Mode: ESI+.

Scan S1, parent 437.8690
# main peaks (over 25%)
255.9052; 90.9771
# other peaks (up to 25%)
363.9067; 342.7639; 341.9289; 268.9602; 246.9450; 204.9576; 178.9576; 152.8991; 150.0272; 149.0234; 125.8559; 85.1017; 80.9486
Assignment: Reads as inorganic or metal-containing ion. Confidence 0.65. It comes off at 0.7 min.

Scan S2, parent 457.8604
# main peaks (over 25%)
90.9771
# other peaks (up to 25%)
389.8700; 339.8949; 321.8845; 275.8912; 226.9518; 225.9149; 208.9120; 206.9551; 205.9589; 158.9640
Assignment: Reads as inorganic or metal-containing ion. Confidence 0.80. It comes off at 0.7 min.

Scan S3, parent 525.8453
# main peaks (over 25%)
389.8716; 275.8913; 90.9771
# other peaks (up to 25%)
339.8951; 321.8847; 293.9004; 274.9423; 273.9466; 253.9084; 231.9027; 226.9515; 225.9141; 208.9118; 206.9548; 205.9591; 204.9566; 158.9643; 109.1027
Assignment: Reads as inorganic or metal-containing ion. Confidence 0.65. It comes off at 0.7 min.

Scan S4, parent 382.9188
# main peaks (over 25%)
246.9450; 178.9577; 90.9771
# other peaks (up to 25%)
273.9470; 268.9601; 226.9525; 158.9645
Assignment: Reads as inorganic or metal-containing ion. Confidence 0.80. It comes off at 0.7 min.

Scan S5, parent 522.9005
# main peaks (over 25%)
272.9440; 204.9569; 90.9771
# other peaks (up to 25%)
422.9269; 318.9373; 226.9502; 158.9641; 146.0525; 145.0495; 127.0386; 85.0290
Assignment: Reads as inorganic or metal-containing ion. Confidence 0.80. It comes off at 0.8 min.

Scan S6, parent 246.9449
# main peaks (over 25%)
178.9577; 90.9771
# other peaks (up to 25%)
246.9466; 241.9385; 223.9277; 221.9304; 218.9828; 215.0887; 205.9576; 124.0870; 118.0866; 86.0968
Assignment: Reads as inorganic or metal-containing ion. Confidence 0.80. It comes off at 0.8 min.

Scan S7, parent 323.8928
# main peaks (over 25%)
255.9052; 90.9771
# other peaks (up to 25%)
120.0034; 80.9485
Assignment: Reads as inorganic or metal-containing ion. Confidence 0.65. It comes off at 0.8 min.

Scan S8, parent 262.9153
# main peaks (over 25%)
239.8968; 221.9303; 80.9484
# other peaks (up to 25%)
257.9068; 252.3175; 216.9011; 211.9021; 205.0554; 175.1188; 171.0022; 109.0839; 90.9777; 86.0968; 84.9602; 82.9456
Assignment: Reads as inorganic or metal-containing ion. Confidence 0.80. It comes off at 0.8 min.

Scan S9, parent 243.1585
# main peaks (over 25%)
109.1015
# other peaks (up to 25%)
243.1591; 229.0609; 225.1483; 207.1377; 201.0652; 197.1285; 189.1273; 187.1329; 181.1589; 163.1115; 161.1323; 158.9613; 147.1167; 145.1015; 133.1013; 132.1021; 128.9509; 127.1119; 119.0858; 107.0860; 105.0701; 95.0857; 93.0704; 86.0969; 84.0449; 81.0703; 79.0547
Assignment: Precursor loses H2O to 225.1483, 2 H2O to 207.1377. Low-mass fragments fit 109.1015 C8H13+, 107.0860 C8H11+, 95.0857 C7H11+, 86.0969 C5H12N+, 81.0703 C6H9+. Possible markers: 86.0969 (leucine or isoleucine immonium). It comes off at 3.2 min.

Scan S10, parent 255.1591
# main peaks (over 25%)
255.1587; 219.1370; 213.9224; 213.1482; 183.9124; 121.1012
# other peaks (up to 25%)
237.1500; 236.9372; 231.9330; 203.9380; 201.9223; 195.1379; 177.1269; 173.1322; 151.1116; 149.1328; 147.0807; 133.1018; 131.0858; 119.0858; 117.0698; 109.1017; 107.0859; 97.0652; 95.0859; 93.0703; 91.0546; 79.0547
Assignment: Ion C14H23O4+, likely [M+H]+ of C14H22O4; structure open. It comes off at 3.9 min.

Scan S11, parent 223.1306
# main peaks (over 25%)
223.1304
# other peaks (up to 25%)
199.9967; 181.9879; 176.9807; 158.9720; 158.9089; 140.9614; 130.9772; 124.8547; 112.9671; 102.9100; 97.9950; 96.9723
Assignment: The ion is C11H20NaO3+. Another ion of the same compound would help confirm this. It comes off at 4.1 min.

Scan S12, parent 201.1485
# main peaks (over 25%)
165.1273 [C11H17O+ loss of 2 H2O]; 147.1167 [C11H15+ loss of 3 H2O]; 123.1169 [C9H15+ loss of C2H6O3]; 121.1013 [C9H13+ loss of C2H8O3]
# other peaks (up to 25%)
183.1378 [C11H19O2+ loss of H2O]; 177.9738; 159.9636; 158.9613; 153.9558; 147.9632; 146.9613; 136.9462; 135.9453; 129.9528; 128.9508; 127.0754 [C7H11O2+ loss of C4H10O]; 125.9610; 119.0856 [C9H11+ loss of C2H10O3]; 113.0599 [C6H9O2+ loss of C5H12O]; 109.0650 [C7H9O+ loss of C4H12O2]; 107.0858 [C8H11+ loss of C3H10O3]; 105.0702 [C8H9+ loss of C3H12O3]; 95.0860 [C7H11+ loss of C4H10O3]; 93.0703 [C7H9+ loss of C4H12O3]; 91.0546 [C7H7+ loss of C4H14O3]; 88.9690; 83.0861 [C6H11+ loss of C5H10O3]; 81.0704 [C6H9+ loss of C5H12O3]
Assignment: Ion C11H21O3+, likely [M+H]+ of C11H20O3; structure open. Confidence 0.83. It comes off at 4.1 min.

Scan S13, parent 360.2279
# main peaks (over 25%)
360.2279 [precursor]; 343.2013 [C20H27N2O3+ loss of NH3]
# other peaks (up to 25%)
315.2062 [C19H27N2O2+ loss of CH3NO]; 189.0657
Assignment: Ion formula probably C20H30N3O3+. Confidence 0.68. It comes off at 5.4 min.

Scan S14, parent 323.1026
# main peaks (over 25%)
323.1021 [precursor]; 309.0867 [C17H13N2O4+ loss of CH2]; 281.0919 [C16H13N2O3+ loss of C2H2O]; 263.0813 [C16H11N2O2+ loss of C2H4O2]
# other peaks (up to 25%)
207.0915; 206.0836; 90.9771
Assignment: [M+H]+ of C18H14N2O4; best candidate, uncertain: COC(=O)c1cc2c([nH]c3ccccc32)c(-c2ccc(CO)o2)n1. Confidence 0.63. It comes off at 5.8 min.
Possible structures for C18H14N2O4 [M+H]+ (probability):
  COC(=O)c1cc2c([nH]c3ccccc32)c(-c2ccc(CO)o2)n1 (63%)
  not listed (37%)

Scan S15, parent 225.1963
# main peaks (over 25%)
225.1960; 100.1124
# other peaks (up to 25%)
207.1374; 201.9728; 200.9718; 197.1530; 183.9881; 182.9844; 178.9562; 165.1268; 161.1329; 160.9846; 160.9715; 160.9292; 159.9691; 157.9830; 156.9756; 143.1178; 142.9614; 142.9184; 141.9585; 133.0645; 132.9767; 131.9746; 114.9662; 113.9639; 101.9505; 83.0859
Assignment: [M+H]+ of C13H24N2O; best candidate, uncertain: Dicyclohexylurea, O=C(NC1CCCCC1)NC1CCCCC1. It comes off at 6.0 min.

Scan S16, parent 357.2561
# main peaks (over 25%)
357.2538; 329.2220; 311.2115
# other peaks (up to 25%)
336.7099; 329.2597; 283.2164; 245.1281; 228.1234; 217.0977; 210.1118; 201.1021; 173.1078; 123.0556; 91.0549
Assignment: Low-mass fragments fit 123.0556 C6H7N2O+. It comes off at 6.6 min.

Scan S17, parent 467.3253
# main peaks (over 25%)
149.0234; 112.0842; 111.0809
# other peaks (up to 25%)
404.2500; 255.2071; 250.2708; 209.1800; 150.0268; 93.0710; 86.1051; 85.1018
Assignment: Low-mass fragments fit 111.0809 C7H11O+, 85.1018 C6H13+. It comes off at 6.8 min.

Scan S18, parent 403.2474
# main peaks (over 25%)
149.0234 [C8H5O3+]; 111.0808 [C7H11O+]
# other peaks (up to 25%)
385.3270; 362.1865; 347.1643; 306.3492; 306.3184; 306.2850; 306.2443; 210.8581; 146.0030; 125.0962 [C8H13O+]; 93.0700 [C7H9+]; 85.1016 [C6H13+]
Assignment: Ion formula probably C24H35O5+. Confidence 0.74. It comes off at 6.8 min.

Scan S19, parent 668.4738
# main peaks (over 25%)
389.2309; 371.2227; 267.1584 [C15H23O4+]; 217.1226 [C14H17O2+]; 185.1533 [C11H21O2+]; 167.1433 [C11H19O+]; 127.0394 [C6H7O3+]; 113.0964 [C7H13O+]; 109.1015 [C8H13+]; 95.0860 [C7H11+]; 93.0702 [C7H9+]
# other peaks (up to 25%)
339.1943; 217.0866 [C13H13O3+]; 191.1066 [C12H15O2+]; 189.1271 [C13H17O+]; 173.1325 [C13H17+]; 171.1171 [C13H15+]; 163.1115 [C11H15O+]; 157.1011 [C12H13+]; 147.0802 [C10H11O+]; 145.1010 [C11H13+]; 133.1013 [C10H13+]; 129.0550 [C6H9O3+]; 125.0960 [C8H13O+]; 121.0648 [C8H9O+]; 107.0858 [C8H11+]; 99.0445 [C5H7O2+]; 81.0704 [C6H9+]
Assignment: Ion formula probably C37H66NO9+. Another ion of the same compound would help confirm this. Confidence 0.65. It comes off at 7.0 min.

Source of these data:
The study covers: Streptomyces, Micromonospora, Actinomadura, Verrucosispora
Acquired on: Q Exactive
Material: bacterial culture crude extract
Medium: medium A1
Method: Q Exactive, C18, positive mode
Time: 7 days
Strain: PTE-060
Extract: ethyl acetate
Dataset: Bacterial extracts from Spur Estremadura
